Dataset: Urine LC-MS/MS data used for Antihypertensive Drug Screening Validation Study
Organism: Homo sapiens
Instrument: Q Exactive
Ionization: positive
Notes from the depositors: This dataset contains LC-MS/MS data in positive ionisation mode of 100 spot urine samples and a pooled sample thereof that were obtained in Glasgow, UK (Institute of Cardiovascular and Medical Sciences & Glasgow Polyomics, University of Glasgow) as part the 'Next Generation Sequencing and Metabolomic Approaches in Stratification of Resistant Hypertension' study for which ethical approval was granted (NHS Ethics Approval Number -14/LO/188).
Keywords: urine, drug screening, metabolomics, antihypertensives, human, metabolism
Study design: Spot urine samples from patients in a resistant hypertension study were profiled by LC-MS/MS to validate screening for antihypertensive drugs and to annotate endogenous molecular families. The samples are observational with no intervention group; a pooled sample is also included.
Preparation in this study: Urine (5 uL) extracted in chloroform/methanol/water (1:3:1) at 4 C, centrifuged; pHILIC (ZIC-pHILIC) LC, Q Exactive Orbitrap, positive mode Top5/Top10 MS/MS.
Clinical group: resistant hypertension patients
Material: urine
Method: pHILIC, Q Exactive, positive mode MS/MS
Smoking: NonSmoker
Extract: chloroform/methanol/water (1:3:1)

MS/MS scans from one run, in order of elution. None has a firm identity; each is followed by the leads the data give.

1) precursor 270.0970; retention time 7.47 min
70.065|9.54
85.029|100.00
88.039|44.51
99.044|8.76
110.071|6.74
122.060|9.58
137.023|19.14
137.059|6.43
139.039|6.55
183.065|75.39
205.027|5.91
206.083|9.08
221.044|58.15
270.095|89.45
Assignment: By mass alone: 139.039 C7H7O3+, 137.023 C7H5O3+, 122.060 C7H8NO+, 99.044 C5H7O2+, 88.039 C3H6NO2+, 85.029 C4H5O2+, 70.065 C4H8N+.

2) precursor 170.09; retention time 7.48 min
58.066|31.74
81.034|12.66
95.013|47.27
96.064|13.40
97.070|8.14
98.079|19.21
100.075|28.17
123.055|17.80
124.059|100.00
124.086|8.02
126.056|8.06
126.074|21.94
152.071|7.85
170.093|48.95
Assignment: By mass alone: 100.075 C5H10NO+, 58.066 C3H8N+.

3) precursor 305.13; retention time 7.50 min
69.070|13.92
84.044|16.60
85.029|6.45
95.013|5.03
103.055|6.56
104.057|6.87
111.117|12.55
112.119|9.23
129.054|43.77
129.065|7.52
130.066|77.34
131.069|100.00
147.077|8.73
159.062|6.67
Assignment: By mass alone: 147.077 C5H11N2O3+, 130.066 C9H8N+, 129.065 C5H9N2O2+, 111.117 C8H15+, 103.055 C8H7+, 95.013 C5H3O2+, 85.029 C4H5O2+, 84.044 C4H6NO+, 69.070 C5H9+.

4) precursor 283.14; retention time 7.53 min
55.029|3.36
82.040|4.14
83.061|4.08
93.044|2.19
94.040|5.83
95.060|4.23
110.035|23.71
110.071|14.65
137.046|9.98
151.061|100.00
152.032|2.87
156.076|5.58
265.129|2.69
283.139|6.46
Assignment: By mass alone: 151.061 C5H11O5+, 137.046 C5H5N4O+, 110.035 C4H4N3O+, 94.040 C4H4N3+.

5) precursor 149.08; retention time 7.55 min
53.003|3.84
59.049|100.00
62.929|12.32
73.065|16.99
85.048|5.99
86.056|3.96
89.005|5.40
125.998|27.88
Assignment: By mass alone: 73.065 C4H9O+, 59.049 C3H7O+.

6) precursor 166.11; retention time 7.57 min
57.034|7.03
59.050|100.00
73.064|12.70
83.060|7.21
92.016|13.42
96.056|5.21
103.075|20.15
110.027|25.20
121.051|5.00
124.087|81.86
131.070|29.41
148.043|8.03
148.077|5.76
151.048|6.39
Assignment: By mass alone: 124.087 C6H10N3+, 96.056 C4H6N3+, 83.060 C4H7N2+.

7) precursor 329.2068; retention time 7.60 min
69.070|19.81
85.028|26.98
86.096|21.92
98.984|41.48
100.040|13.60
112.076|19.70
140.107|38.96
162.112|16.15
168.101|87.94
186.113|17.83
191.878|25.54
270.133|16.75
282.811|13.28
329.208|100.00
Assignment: By mass alone: 140.107 C8H14NO+, 112.076 C6H10NO+, 100.040 C4H6NO2+, 86.096 C5H12N+, 85.028 C4H5O2+, 69.070 C5H9+.

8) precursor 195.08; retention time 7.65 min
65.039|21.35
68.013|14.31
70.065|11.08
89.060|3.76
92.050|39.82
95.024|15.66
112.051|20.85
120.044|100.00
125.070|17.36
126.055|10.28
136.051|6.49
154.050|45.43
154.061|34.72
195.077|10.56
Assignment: By mass alone: 70.065 C4H8N+, 65.039 C5H5+.

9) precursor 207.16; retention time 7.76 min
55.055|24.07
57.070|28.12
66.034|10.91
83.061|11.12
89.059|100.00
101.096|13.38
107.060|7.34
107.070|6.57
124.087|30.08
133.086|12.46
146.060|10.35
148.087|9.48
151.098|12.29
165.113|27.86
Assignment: By mass alone: 165.113 C8H13N4+, 151.098 C7H11N4+, 148.087 C8H10N3+, 133.086 C6H13O3+, 124.087 C6H10N3+, 107.070 C4H11O3+, 107.060 C6H7N2+, 101.096 C6H13O+, 89.059 C4H9O2+, 83.061 C4H7N2+, 66.034 C4H4N+.

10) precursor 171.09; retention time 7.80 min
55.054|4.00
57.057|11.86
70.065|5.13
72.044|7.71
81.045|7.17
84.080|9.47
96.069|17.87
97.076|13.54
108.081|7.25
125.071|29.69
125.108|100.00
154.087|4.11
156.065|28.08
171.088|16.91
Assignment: By mass alone: 108.081 C7H10N+, 97.076 C5H9N2+, 81.045 C4H5N2+, 70.065 C4H8N+.

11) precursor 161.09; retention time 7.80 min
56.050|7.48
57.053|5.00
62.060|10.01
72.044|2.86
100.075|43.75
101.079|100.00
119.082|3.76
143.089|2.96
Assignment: By mass alone: 100.075 C5H10NO+, 62.060 C2H8NO+.

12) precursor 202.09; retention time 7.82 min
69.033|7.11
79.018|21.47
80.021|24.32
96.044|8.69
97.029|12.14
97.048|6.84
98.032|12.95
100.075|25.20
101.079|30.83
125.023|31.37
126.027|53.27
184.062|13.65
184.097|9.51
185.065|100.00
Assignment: Composition C8H13N2O4+; not identified further. What was isolated is the M+1 isotope of that ion.

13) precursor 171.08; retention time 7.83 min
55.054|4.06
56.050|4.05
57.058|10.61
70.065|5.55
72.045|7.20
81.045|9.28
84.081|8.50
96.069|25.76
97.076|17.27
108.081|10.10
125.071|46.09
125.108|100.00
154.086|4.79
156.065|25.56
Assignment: By mass alone: 108.081 C7H10N+.

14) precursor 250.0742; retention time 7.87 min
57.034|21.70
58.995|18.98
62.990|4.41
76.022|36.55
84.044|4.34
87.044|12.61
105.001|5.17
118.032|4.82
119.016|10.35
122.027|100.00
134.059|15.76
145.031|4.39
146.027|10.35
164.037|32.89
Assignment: By mass alone: 87.044 C4H7O2+, 57.034 C3H5O+.

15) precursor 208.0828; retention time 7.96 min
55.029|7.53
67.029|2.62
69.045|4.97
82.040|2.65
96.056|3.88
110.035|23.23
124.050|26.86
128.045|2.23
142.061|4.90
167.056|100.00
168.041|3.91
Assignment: By mass alone: 124.050 C5H6N3O+, 110.035 C4H4N3O+, 55.029 C2H3N2+.

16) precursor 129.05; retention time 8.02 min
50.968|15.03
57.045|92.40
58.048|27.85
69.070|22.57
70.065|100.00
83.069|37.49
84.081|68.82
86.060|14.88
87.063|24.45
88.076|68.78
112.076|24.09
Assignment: By mass alone: 69.070 C5H9+, 57.045 C2H5N2+.

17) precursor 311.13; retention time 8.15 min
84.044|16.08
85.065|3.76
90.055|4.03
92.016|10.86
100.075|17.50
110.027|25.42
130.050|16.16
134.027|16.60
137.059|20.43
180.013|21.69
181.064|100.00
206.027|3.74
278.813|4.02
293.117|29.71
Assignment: By mass alone: 100.075 C5H10NO+, 84.044 C4H6NO+.

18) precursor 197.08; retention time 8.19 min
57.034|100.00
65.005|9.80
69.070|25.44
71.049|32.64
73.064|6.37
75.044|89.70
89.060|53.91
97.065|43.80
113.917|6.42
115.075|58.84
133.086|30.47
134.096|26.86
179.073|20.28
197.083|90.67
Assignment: By mass alone: 134.096 C9H12N+, 133.086 C6H13O3+, 115.075 C6H11O2+, 97.065 C6H9O+, 89.060 C4H9O2+, 75.044 C3H7O2+, 73.064 C4H9O+, 71.049 C4H7O+, 69.070 C5H9+, 57.034 C3H5O+.

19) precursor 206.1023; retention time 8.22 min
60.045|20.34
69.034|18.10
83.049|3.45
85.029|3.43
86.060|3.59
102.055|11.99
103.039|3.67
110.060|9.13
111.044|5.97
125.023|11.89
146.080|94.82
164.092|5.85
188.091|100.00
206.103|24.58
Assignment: By mass alone: 164.092 C6H14NO4+, 102.055 C4H8NO2+, 69.034 C4H5O+, 60.045 C2H6NO+.

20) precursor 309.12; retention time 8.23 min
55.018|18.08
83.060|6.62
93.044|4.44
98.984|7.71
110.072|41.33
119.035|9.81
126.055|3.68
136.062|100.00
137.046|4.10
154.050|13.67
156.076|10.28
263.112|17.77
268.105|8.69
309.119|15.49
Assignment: By mass alone: 154.050 C7H8NO3+, 136.062 C5H6N5+, 110.072 C5H8N3+, 83.060 C4H7N2+, 55.018 C3H3O+.

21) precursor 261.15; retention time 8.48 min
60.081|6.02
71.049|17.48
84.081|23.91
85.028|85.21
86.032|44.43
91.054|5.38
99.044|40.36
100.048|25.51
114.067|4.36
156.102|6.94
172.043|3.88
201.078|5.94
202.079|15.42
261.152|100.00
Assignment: By mass alone: 99.044 C5H7O2+, 91.054 C7H7+, 85.028 C4H5O2+, 71.049 C4H7O+, 60.081 C3H10N+.

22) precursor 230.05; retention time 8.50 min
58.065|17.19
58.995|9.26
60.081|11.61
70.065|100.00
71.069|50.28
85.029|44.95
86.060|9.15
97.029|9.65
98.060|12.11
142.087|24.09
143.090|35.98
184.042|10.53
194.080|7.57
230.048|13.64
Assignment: By mass alone: 142.087 C7H12NO2+, 98.060 C5H8NO+, 97.029 C5H5O2+, 85.029 C4H5O2+, 70.065 C4H8N+, 60.081 C3H10N+, 58.065 C3H8N+.

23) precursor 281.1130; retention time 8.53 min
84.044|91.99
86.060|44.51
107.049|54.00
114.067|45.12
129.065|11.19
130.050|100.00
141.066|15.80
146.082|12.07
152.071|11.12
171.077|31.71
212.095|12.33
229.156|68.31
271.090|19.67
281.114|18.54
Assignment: By mass alone: 152.071 C8H10NO2+, 141.066 C6H9N2O2+, 130.050 C5H8NO3+, 129.065 C5H9N2O2+, 107.049 C7H7O+, 86.060 C4H8NO+, 84.044 C4H6NO+.

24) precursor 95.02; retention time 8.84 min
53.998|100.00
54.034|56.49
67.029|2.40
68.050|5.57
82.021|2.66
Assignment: Unknown.

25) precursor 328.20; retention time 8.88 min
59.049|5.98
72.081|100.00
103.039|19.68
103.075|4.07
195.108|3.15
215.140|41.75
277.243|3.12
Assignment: By mass alone: 103.039 C4H7O3+, 72.081 C4H10N+, 59.049 C3H7O+.

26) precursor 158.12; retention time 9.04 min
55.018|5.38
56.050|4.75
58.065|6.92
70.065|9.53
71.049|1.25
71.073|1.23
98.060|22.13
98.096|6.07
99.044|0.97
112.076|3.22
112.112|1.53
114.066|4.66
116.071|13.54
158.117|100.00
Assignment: No confident match or formula.

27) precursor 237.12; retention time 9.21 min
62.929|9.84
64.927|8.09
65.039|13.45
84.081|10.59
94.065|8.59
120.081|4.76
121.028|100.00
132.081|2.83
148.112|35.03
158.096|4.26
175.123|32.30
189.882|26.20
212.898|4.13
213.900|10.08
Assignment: By mass alone: 94.065 C6H8N+, 84.081 C5H10N+, 65.039 C5H5+.

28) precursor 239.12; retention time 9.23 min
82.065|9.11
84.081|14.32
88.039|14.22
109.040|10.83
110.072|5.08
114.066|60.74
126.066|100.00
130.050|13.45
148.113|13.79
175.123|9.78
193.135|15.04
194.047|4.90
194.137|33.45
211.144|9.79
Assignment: By mass alone: 148.113 C10H14N+, 109.040 C5H5N2O+, 84.081 C5H10N+, 82.065 C5H8N+.

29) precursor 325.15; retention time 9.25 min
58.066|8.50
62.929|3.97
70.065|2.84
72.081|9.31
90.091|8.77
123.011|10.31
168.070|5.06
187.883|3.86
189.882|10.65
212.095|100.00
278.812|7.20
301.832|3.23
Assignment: By mass alone: 90.091 C4H12NO+, 72.081 C4H10N+, 58.066 C3H8N+.
